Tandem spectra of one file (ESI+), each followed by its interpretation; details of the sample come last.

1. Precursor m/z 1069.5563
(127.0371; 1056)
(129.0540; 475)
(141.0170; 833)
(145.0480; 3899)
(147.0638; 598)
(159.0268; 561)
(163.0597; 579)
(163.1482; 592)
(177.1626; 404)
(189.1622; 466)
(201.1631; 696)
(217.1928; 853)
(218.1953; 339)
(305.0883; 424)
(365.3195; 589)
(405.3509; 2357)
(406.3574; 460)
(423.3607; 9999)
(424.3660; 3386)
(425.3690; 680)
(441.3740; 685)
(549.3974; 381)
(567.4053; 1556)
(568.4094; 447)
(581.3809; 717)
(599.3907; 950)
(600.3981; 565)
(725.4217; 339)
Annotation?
[M+H]+ of C54H84O21; probably Soyasaponin bg, CC1=C(O)C(=O)CC(OC2CC(C)(C)CC3C4=CCC5C6(C)CCC(OC7OC(C(=O)O)C(O)C(O)C7OC7OC(CO)C(O)C(O)C7OC7OC(C)C(O)C(O)C7O)C(C)(CO)C6CCC5(C)C4(C)CCC23C)O1 or a near isomer. Retention 5.5 min.
Peaks: 127.0371 = C6H7O3+; 129.0540 = C6H9O3+; 141.0170 = C6H5O4+; 145.0480 = C6H9O4+; 147.0638 = C6H11O4+; 159.0268 = C6H7O5+; 163.0597 = C6H11O5+; 163.1482 = C12H19+; 177.1626 = C13H21+; 189.1622 = C14H21+; 201.1631 = C15H21+; 217.1928 = C16H25+; 365.3195 = C27H41+; 423.3607 = C30H47O+
Chance of each structure for C54H84O21 [M+H]+: 0.71 Soyasaponin bg, CC1=C(O)C(=O)CC(OC2CC(C)(C)CC3C4=CCC5C6(C)CCC(OC7OC(C(=O)O)C(O)C(O)C7OC7OC(CO)C(O)C(O)C7OC7OC(C)C(O)C(O)C7O)C(C)(CO)C6CCC5(C)C4(C)CCC23C)O1; 0.29 something else

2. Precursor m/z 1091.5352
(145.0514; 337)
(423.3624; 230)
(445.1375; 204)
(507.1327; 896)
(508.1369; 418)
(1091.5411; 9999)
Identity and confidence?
[M+Na]+ of C54H84O21; probably Soyasaponin bg, CC1=C(O)C(=O)CC(OC2CC(C)(C)CC3C4=CCC5C6(C)CCC(OC7OC(C(=O)O)C(O)C(O)C7OC7OC(CO)C(O)C(O)C7OC7OC(C)C(O)C(O)C7O)C(C)(CO)C6CCC5(C)C4(C)CCC23C)O1 or a near isomer. Likely class: Prenol lipids. Retention 5.5 min.
Peaks: 423.3624 = C30H47O+; 1091.5411 = C54H84NaO21+ precursor
Chance of each structure for C54H84O21 [M+Na]+: 0.72 Soyasaponin bg, CC1=C(O)C(=O)CC(OC2CC(C)(C)CC3C4=CCC5C6(C)CCC(OC7OC(C(=O)O)C(O)C(O)C7OC7OC(CO)C(O)C(O)C7OC7OC(C)C(O)C(O)C7O)C(C)(CO)C6CCC5(C)C4(C)CCC23C)O1; 0.28 something else

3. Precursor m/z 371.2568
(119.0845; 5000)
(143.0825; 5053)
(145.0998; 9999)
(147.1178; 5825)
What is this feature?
Best ion formula, uncertain: C24H35O3+. Retention 5.8 min.
Peaks: 119.0845 = C9H11+; 145.0998 = C11H13+

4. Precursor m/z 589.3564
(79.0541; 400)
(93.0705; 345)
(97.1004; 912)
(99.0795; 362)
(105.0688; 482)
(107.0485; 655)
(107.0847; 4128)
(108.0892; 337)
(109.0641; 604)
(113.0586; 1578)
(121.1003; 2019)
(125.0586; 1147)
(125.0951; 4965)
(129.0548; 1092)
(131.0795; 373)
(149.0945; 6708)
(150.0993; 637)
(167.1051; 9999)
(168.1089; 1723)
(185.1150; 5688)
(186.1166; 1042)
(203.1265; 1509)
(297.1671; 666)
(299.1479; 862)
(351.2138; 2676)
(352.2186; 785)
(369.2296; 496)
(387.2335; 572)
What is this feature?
Fragments with one fitting formula: 121.1003 C9H13+, 107.0847 C8H11+, 97.1004 C7H13+. Tentative formulas, best first: C30H53O11+ (score 0.29, explains 89%). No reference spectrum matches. Retention 6.0 min.

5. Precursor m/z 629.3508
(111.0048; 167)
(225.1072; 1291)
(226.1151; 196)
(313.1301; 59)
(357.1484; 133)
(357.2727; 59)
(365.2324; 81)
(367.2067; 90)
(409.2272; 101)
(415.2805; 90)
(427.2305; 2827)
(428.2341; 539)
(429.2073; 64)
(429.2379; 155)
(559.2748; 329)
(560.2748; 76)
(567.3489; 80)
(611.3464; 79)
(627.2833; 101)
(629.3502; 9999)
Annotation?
Best ion formula, uncertain: C30H54NaO12+. Retention 6.0 min.
Peaks: 111.0048 = C3H4NaO3+; 225.1072 = C10H18NaO4+; 629.3502 = C30H54NaO12+ precursor

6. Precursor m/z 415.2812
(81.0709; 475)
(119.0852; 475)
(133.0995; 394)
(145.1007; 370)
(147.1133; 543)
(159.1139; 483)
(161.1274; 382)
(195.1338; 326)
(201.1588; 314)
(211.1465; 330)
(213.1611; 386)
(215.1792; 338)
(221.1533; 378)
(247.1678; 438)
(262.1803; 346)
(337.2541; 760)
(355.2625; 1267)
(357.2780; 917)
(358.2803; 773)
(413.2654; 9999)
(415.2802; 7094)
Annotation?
Composition C24H40NaO4+; not identified further. Retention 6.0 min.

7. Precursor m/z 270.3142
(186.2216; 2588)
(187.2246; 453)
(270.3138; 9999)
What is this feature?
Composition C18H40N+; not identified further. Likely class: Organonitrogen compounds. Retention 6.1 min.
Peaks: 186.2216 = C12H28N+; 270.3138 = C18H40N+ precursor

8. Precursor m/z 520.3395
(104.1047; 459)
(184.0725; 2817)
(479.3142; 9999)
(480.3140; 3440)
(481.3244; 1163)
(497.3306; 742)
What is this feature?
Composition C26H51NO7P+; not identified further. This scan alone may not settle the call. Retention 6.3 min.

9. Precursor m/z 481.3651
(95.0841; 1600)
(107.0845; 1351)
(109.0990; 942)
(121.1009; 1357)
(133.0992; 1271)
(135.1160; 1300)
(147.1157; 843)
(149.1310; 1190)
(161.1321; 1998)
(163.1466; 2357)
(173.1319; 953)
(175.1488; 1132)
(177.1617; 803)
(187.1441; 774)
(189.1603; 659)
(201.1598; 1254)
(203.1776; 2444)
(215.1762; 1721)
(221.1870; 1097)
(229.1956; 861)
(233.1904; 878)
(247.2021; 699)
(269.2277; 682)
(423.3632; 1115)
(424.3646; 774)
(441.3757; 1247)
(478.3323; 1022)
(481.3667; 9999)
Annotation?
Fragments with one fitting formula: 173.1319 C13H17+, 161.1321 C12H17+, 147.1157 C11H15+, 135.1160 C10H15+, 121.1009 C9H13+. Formula: undetermined. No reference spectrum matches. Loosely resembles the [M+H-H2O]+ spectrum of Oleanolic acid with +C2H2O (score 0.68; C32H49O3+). Retention 7.3 min.

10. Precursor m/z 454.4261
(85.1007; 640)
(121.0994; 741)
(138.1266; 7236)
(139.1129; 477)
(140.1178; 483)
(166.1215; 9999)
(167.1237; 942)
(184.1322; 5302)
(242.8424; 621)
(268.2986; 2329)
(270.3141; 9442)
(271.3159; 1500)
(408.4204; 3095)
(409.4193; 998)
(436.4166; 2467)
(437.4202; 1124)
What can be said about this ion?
[M+H]+ of C28H55NO3; a weak lead is 10-(octadecylamino)-10-oxodecanoic acid, CCCCCCCCCCCCCCCCCCNC(=O)CCCCCCCCC(=O)O or something close to it. Likely class: Fatty Acyls. Retention 9.2 min.
Peaks: 85.1007 = C6H13+; 121.0994 = C9H13+; 138.1266 = C9H16N+; 166.1215 = C10H16NO+; 184.1322 = C10H18NO2+; 268.2986 = C18H38N+; 270.3141 = C18H40N+; 408.4204 = C27H54NO+
Chance of each structure for C28H55NO3 [M+H]+: 0.69 10-(octadecylamino)-10-oxodecanoic acid, CCCCCCCCCCCCCCCCCCNC(=O)CCCCCCCCC(=O)O; 0.31 something else

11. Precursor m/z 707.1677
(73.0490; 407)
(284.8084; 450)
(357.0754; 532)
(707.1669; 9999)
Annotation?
Reads as siloxane background ion. This scan alone may not settle the call. Retention 9.5 min.

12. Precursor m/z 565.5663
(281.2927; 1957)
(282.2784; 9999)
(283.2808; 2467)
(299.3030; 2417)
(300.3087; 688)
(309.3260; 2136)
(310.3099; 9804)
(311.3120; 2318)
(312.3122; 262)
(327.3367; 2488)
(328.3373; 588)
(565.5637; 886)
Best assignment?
[M+H]+ of C36H72N2O2; probably N-[2-(hexadecanoylamino)ethyl]octadecanamide, CCCCCCCCCCCCCCCCCC(=O)NCCNC(=O)CCCCCCCCCCCCCCC or a near isomer. Likely class: Fatty Acyls. Retention 9.6 min.
Peaks: 281.2927 = C18H37N2+; 282.2784 = C18H36NO+; 299.3030 = C18H39N2O+; 309.3260 = C20H41N2+; 310.3099 = C20H40NO+; 327.3367 = C20H43N2O+; 565.5637 = C36H73N2O2+ precursor
Chance of each structure for C36H72N2O2 [M+H]+: 0.73 N-[2-(hexadecanoylamino)ethyl]octadecanamide, CCCCCCCCCCCCCCCCCC(=O)NCCNC(=O)CCCCCCCCCCCCCCC; 0.27 something else

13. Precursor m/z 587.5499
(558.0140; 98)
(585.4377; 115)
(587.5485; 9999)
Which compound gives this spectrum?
Composition C36H72N2NaO2+; not identified further. This ion alone may not settle the call. Retention 9.6 min.

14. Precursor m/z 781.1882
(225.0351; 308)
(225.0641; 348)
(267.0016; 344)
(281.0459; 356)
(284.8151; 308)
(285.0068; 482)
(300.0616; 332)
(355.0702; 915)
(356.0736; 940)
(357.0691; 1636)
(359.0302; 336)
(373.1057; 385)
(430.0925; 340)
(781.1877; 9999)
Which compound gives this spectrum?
Reads as siloxane background ion. This scan alone may not settle the call. Retention 10.0 min.

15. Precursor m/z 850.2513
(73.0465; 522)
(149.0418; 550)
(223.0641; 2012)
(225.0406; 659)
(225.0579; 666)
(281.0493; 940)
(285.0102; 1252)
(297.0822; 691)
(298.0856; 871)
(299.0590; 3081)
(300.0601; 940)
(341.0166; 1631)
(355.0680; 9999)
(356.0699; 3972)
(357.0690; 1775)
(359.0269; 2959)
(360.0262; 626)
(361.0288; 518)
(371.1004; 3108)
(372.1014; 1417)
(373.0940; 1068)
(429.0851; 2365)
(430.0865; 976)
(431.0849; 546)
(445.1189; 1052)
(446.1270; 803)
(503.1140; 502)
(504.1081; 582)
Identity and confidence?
Reads as siloxane background ion. Retention 10.5 min.

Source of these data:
Organism: Mus musculus
MS platform: maXis
Preparation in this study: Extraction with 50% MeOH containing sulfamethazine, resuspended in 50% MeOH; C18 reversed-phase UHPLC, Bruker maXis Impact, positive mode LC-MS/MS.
This injection: material: fecal pellet; extract: 50% methanol; time: pre-injection day 1; method: C18 UHPLC maXis positive; treatment: DREADD stimulation; genotype: ChAT-Cre; latitude and longitude as deposited: 34.15 N, 118.14 W
Dataset: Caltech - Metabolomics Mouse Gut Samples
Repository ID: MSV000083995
